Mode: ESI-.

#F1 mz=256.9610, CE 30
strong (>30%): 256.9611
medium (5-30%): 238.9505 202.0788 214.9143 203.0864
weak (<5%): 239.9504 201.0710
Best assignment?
Likely inorganic or metal-containing ion. (p = 0.80). Elutes at 507 s.

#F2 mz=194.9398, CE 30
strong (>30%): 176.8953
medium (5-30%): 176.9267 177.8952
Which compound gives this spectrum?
Likely inorganic or metal-containing ion. (p = 0.80) The spectrum may be mixed. Elutes at 508 s.

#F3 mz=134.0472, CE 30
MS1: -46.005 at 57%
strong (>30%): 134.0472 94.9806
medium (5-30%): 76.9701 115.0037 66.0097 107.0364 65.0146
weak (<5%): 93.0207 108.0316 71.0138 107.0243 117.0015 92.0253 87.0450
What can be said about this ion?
Ion formula C5H4N5-; adduct and structure open. Elutes at 508 s.

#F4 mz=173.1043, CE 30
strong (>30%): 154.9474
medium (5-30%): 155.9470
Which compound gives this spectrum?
C6H13N4O2-; most likely C6H14N4O2 as [M-H]-. No structure assigned. Much of the strong signal is not assigned to this ion. The spectrum may be mixed. Elutes at 508 s.

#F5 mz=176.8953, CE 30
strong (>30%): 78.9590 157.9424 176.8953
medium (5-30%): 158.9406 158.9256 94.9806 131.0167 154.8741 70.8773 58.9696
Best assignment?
Likely inorganic or metal-containing ion. (p = 0.80). Elutes at 508 s.

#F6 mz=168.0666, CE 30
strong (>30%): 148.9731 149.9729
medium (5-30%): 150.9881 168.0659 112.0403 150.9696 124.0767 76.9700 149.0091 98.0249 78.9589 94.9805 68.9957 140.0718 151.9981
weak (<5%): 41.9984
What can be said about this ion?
Best ion formula, uncertain: C8H10NO3-. This spectrum alone may not be enough to confirm it. The spectrum may be mixed. Elutes at 508 s.

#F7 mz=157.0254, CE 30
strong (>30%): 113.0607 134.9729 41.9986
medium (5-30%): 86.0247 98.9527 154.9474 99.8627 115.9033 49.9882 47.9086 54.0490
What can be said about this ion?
Ion formula C5H5N2O4-; adduct and structure open. This ion alone may not settle the call. Elutes at 509 s.

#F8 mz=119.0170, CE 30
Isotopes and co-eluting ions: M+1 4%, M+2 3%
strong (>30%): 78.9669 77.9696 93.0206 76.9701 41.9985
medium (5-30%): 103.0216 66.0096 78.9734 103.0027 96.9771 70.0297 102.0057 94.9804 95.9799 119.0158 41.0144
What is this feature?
Precursor loses C3H6 to 76.9701. No formula scored well. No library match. Elutes at 510 s.

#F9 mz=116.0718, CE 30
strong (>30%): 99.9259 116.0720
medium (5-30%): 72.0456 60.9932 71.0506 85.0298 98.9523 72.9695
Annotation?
C5H10NO2-; most likely C5H11NO2 as [M-H]-. No structure assigned. Elutes at 512 s.

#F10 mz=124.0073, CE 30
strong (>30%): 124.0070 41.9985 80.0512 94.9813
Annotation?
C2H6NO3S-; most likely C2H7NO3S as [M-H]-. No structure assigned. (p = 0.83). Elutes at 512 s.
Peak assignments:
  124.0070 precursor
  94.9813 CH3O3S- (loss of CH3N)
  41.9985 CNO- (loss of CH6O2S)

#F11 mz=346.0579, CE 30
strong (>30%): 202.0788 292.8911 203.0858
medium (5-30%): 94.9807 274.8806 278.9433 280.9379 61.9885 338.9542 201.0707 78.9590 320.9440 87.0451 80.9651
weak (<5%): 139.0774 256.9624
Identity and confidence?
Likely inorganic or metal-containing ion. (p = 0.65). Elutes at 513 s.

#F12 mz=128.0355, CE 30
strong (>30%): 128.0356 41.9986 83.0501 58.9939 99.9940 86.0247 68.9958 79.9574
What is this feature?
Ion formula C5H6NO3-; adduct and structure open. Much of the strong signal is not assigned to this ion. Elutes at 513 s.

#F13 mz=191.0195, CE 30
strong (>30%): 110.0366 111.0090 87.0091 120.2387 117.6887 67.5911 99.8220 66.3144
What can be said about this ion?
Ion formula C6H7O7-; adduct and structure open. Elutes at 514 s.

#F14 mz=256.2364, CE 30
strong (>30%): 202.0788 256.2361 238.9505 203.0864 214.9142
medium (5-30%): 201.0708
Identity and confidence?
Best ion formula, uncertain: C16H31O2-. The selected precursor is its M+1 isotope peak. The spectrum may be mixed. Elutes at 515 s.

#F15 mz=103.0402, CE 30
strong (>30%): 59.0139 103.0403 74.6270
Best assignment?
Ion formula C4H7O3-; adduct and structure open. This scan alone may not settle the call. (p = 0.98). Elutes at 516 s.
Peak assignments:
  103.0403 precursor
  59.0139 C2H3O2- (loss of C2H4O)

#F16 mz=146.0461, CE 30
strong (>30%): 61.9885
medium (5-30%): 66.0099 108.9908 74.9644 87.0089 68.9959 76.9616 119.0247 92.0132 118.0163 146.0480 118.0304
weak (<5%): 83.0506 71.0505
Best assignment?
Ion formula C5H8NO4-; adduct and structure open. This scan alone may not settle the call. (p = 0.93). Elutes at 520 s.
Peak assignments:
  87.0089 C3H3O3- (loss of C2H5NO)
  71.0505 C4H7O- (loss of CHNO3)

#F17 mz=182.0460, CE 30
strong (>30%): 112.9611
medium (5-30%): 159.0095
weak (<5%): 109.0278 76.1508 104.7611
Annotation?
Best ion formula, uncertain: C8H8NO4-. This ion alone may not settle the call. Much of the strong signal is not assigned to this ion. Elutes at 524 s.

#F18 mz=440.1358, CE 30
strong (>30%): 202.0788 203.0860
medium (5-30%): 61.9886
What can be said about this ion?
Ranked ion formulas (unconfirmed): C23H22NO8- (score 0.47, explains 77%). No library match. Elutes at 525 s.

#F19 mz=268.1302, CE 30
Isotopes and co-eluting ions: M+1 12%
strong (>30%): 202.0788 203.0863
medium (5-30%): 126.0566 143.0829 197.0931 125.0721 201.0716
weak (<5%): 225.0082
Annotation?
Fragments with one fitting formula: 143.0829 C6H11N2O2-, 125.0721 C6H9N2O-. No formula scored well. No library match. Elutes at 527 s.

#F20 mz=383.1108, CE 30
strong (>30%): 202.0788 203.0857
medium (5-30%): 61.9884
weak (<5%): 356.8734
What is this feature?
Ranked ion formulas (unconfirmed): C17H23N2O4S2- (score 0.11, explains 70%). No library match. Elutes at 535 s.

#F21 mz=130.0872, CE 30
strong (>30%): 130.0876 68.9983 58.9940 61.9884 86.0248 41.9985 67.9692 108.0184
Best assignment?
Best ion formula, uncertain: C6H12NO2-. Elutes at 538 s.

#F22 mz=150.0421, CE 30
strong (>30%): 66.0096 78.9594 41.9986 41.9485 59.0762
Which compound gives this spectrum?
C5H4N5O-; most likely C5H5N5O as [M-H]-. No structure assigned. Elutes at 538 s.

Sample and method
Instrument: Thermo Orbitrap Exploris 120
Run type: pooled QC
Sample: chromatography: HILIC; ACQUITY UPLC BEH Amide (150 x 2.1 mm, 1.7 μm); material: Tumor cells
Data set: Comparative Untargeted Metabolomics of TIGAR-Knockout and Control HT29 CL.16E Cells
